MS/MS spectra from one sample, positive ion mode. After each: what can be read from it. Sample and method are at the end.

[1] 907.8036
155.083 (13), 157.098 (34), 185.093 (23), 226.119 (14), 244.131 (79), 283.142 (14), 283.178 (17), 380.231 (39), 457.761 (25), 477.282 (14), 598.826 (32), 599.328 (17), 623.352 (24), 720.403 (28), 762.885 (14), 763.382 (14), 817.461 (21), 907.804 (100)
Not annotated. tR 165 s.

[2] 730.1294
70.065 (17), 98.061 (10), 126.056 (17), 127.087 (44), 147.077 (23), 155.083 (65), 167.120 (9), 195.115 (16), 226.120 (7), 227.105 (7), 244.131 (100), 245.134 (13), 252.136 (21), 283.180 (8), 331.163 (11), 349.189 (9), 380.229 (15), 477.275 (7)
Fragments with one fitting formula: 167.120 C9H15N2O+, 70.065 C4H8N+. Possible markers: 70.065 (proline immonium). tR 166 s.

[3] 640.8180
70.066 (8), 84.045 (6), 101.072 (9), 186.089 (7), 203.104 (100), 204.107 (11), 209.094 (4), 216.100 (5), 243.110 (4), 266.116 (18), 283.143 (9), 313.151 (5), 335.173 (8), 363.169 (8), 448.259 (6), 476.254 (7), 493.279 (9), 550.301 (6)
Fragments with one fitting formula: 101.072 C4H9N2O+, 84.045 C4H6NO+, 70.066 C4H8N+. tR 166 s.

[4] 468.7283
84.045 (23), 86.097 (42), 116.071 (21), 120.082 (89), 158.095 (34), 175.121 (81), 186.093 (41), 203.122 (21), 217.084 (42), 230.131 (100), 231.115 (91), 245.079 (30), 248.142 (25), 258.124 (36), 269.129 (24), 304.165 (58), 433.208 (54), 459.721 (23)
Fragments with one fitting formula: 120.082 C8H10N+, 116.071 C5H10NO2+, 86.097 C5H12N+, 84.045 C4H6NO+. Possible markers: 120.082 (phenylalanine immonium), 86.097 (leucine or isoleucine immonium), 84.045 (glutamate or glutamine fragment). tR 168 s.

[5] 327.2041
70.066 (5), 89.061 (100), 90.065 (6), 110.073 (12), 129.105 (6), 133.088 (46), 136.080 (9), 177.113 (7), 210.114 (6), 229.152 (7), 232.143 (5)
Candidate ion formulas, none certain: C15H27N4O4+ 0.26. Fragments with one fitting formula: 89.061 C4H9O2+. Possible markers: 89.061 (polyethylene glycol unit). tR 168 s.

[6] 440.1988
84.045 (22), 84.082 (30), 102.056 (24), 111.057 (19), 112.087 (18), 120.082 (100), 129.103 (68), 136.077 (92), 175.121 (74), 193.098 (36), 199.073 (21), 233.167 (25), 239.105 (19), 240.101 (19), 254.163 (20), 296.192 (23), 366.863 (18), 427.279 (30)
Candidate ion formulas, none certain: C27H26N3O3+ 0.15. Fragments with one fitting formula: 136.077 C8H10NO+, 120.082 C8H10N+, 111.057 C5H7N2O+, 102.056 C4H8NO2+, 84.082 C5H10N+, 84.045 C4H6NO+. Possible markers: 136.077 (tyrosine immonium), 120.082 (phenylalanine immonium), 84.082 (lysine or pipecolate immonium). tR 169 s.

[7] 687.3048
133.062 (19, C4H9N2O3+), 136.078 (100, C8H10NO+), 137.081 (10), 231.065 (9), 248.091 (28), 249.163 (87, C19H21+), 250.166 (15), 251.106 (16), 277.158 (62), 278.162 (11), 279.101 (33), 393.145 (6), 394.132 (6, C22H20NO6+), 411.156 (33), 412.159 (7), 440.223 (8), 555.251 (8), 687.305 (11, precursor)
Best ion formula, uncertain: C32H43N6O11+. This scan alone may not settle the call. Confidence 0.68. tR 171 s.
Ranked candidates for C32H42N6O11 [M+H]+: 0.27 CC(C)CC(NC(=O)C(N)Cc1ccc(O)cc1)C(=O)NC(Cc1ccc(O)cc1)C(=O)NC(CC(=O)O)C(=O)NC(CC(N)=O)C(=O)O; 0.03 CCC(C)C(NC(=O)C(N)Cc1ccc(O)cc1)C(=O)NC(Cc1ccc(O)cc1)C(=O)NC(CC(=O)O)C(=O)NC(CC(N)=O)C(=O)O (in silico); 0.70 none of these

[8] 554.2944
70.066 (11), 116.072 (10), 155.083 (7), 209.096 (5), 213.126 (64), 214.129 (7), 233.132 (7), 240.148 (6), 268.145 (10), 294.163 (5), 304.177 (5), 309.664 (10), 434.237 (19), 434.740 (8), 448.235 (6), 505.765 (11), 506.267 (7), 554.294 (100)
Fragments with one fitting formula: 116.072 C5H10NO2+, 70.066 C4H8N+. Possible markers: 70.066 (proline immonium). tR 171 s.

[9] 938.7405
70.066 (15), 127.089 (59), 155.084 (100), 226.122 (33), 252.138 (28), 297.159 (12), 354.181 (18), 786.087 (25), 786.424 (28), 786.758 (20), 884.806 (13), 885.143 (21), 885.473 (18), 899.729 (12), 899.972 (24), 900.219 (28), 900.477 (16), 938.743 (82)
Fragments with one fitting formula: 70.066 C4H8N+. Possible markers: 70.066 (proline immonium). tR 172 s.

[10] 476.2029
84.081 (39, C5H10N+), 102.056 (35, C4H8NO2+), 112.088 (24, C5H10N3+), 120.083 (62), 129.104 (90), 139.052 (23), 167.048 (28), 175.122 (100), 240.101 (22), 240.137 (29), 268.097 (49, C16H14NO3+), 296.195 (33, C10H26N5O5+ loss of C8H4O5), 314.199 (27), 360.243 (32), 381.873 (50), 382.207 (26), 424.764 (33), 427.282 (40)
Best ion formula, uncertain: C18H30N5O10+. This spectrum alone may not be enough to confirm it. Confidence 0.51. tR 174 s.

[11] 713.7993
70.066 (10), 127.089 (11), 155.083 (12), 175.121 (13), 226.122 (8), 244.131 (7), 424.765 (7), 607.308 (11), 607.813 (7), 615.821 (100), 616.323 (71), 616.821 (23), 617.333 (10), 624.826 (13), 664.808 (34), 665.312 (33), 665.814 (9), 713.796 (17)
Mass differences fit H3PO4 to 615.821. Fragments with one fitting formula: 70.066 C4H8N+. tR 175 s.

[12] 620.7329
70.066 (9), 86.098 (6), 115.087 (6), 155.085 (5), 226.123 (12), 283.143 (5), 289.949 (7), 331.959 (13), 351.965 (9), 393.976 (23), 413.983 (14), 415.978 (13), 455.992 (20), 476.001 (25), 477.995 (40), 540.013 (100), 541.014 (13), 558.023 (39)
Fragments with one fitting formula: 115.087 C5H11N2O+, 70.066 C4H8N+. tR 175 s.

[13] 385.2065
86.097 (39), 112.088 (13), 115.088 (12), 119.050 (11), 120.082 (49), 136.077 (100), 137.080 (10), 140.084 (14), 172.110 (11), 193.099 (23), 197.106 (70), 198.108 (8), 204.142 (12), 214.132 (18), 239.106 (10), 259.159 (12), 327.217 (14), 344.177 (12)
Fragments with one fitting formula: 136.077 C8H10NO+, 120.082 C8H10N+, 115.088 C5H11N2O+, 86.097 C5H12N+. Possible markers: 136.077 (tyrosine immonium), 120.082 (phenylalanine immonium), 86.097 (leucine or isoleucine immonium). tR 181 s.

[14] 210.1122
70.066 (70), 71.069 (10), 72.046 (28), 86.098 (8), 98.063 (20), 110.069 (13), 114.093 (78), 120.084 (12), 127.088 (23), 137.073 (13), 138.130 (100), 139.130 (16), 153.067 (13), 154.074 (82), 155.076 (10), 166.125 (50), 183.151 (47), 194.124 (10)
Fragments with one fitting formula: 114.093 C6H12NO+, 86.098 C5H12N+, 70.066 C4H8N+. Possible markers: 70.066 (proline immonium). tR 182 s.

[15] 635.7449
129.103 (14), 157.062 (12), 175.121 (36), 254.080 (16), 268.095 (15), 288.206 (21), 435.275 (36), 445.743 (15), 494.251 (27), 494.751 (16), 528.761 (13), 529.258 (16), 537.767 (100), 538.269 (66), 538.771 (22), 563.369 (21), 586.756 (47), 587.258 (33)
Mass differences fit H3PO4 to 537.767. tR 183 s.

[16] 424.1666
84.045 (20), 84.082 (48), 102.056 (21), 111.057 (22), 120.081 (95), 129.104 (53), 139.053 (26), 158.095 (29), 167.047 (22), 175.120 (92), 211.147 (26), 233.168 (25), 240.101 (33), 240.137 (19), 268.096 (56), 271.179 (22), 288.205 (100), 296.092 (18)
Candidate ion formulas, none certain: C18H26N5O5S+ 0.09. Fragments with one fitting formula: 129.104 C6H13N2O+, 120.081 C8H10N+, 111.057 C5H7N2O+, 102.056 C4H8NO2+, 84.082 C5H10N+, 84.045 C4H6NO+. Possible markers: 120.081 (phenylalanine immonium), 84.082 (lysine or pipecolate immonium), 84.045 (glutamate or glutamine fragment). tR 183 s.

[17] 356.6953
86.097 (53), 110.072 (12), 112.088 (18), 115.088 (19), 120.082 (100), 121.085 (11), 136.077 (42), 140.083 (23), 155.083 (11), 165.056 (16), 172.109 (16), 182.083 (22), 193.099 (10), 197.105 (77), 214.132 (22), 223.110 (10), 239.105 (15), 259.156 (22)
Fragments with one fitting formula: 136.077 C8H10NO+, 120.082 C8H10N+, 115.088 C5H11N2O+, 86.097 C5H12N+. Possible markers: 136.077 (tyrosine immonium), 120.082 (phenylalanine immonium), 86.097 (leucine or isoleucine immonium). tR 184 s.

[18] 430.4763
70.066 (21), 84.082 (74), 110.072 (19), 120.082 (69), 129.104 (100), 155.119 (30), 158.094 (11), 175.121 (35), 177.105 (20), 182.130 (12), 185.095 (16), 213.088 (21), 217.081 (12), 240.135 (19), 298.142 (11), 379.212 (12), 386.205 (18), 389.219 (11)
Fragments with one fitting formula: 155.119 C8H15N2O+, 129.104 C6H13N2O+, 120.082 C8H10N+, 84.082 C5H10N+, 70.066 C4H8N+. Possible markers: 120.082 (phenylalanine immonium), 84.082 (lysine or pipecolate immonium), 70.066 (proline immonium). tR 185 s.

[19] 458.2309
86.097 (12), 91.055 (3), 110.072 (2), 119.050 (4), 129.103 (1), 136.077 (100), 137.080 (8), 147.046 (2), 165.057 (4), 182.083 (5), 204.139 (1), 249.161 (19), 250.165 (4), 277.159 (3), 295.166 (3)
Candidate ion formulas, none certain: C24H32N3O6+ 0.17. Fragments with one fitting formula: 86.097 C5H12N+. tR 186 s.

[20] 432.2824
70.066 (48, C4H8N+), 84.082 (15, C5H10N+), 89.061 (83, C4H9O2+), 110.071 (19), 120.082 (20, C8H10N+), 126.056 (22, C6H8NO2+), 129.105 (28), 133.087 (100, C6H13O3+), 167.119 (22), 175.121 (16), 177.112 (26, C8H17O4+), 181.117 (31), 195.115 (62), 279.138 (13), 292.167 (42), 361.227 (13, C18H33O7+ loss of H9NO3), 389.218 (45), 390.220 (12)
Best ion formula, uncertain: C18H42NO10+. This scan alone may not settle the call. Confidence 0.73. tR 186 s.

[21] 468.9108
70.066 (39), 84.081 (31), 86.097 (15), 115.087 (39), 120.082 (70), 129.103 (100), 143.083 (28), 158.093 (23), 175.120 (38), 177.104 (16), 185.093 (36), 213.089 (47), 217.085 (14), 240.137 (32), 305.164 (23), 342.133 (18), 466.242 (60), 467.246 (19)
Fragments with one fitting formula: 120.082 C8H10N+, 115.087 C5H11N2O+, 86.097 C5H12N+, 84.081 C5H10N+, 70.066 C4H8N+. Possible markers: 120.082 (phenylalanine immonium), 84.081 (lysine or pipecolate immonium), 70.066 (proline immonium). tR 187 s.

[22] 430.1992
70.066 (5, C4H8N+), 74.061 (5, C3H8NO+), 91.055 (5, C7H7+), 119.051 (5, C8H7O+), 120.082 (13, C8H10N+), 136.077 (100, C8H10NO+), 137.080 (11), 166.088 (31, C9H12NO2+), 175.087 (4, C10H11N2O+), 187.146 (4, C9H19N2O2+), 192.103 (54, C11H14NO2+), 193.106 (9), 195.115 (5, C10H15N2O2+), 202.087 (9, C12H12NO2+), 237.124 (24, C12H17N2O3+ loss of C10H11NO3), 249.125 (4, C13H17N2O3+ loss of C9H11NO3), 267.136 (14, C13H19N2O4+ loss of C9H9NO2), 389.219 (6)
[M+H]+ of C22H27N3O6; probably Tyr-Thr-Phe, CC(O)C(NC(=O)C(N)Cc1ccc(O)cc1)C(=O)NC(Cc1ccccc1)C(=O)O or a near isomer. Confidence 0.72. tR 188 s.
Ranked candidates for C22H27N3O6 [M+H]+: 0.72 Tyr-Thr-Phe, CC(O)C(NC(=O)C(N)Cc1ccc(O)cc1)C(=O)NC(Cc1ccccc1)C(=O)O; 0.28 none of these

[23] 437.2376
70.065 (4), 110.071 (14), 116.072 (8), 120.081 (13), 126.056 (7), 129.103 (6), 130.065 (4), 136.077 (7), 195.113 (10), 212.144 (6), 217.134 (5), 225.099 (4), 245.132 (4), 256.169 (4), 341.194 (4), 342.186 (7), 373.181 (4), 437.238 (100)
Fragments with one fitting formula: 136.077 C8H10NO+, 130.065 C9H8N+, 120.081 C8H10N+, 116.072 C5H10NO2+, 70.065 C4H8N+. Possible markers: 136.077 (tyrosine immonium), 130.065 (indole methylene), 120.081 (phenylalanine immonium). tR 188 s.

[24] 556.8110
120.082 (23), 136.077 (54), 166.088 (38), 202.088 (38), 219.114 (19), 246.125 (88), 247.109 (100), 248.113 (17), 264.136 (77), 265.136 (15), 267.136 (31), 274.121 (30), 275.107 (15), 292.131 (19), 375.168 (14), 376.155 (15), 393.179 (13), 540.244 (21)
Fragments with one fitting formula: 120.082 C8H10N+. Possible markers: 120.082 (phenylalanine immonium). tR 190 s.

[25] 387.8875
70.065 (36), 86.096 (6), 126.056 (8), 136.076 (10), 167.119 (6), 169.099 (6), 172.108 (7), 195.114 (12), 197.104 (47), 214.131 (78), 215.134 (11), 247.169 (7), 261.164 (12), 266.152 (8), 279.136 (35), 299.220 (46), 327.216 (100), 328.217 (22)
Fragments with one fitting formula: 86.096 C5H12N+, 70.065 C4H8N+. Possible markers: 70.065 (proline immonium). tR 191 s.

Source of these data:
Organism: Homo sapiens
Instrument: maXis
Material: saliva
Time: time point 5
Method: Vials
Extract: methanol
Study: SEED - Saliva Metabolomics
MassIVE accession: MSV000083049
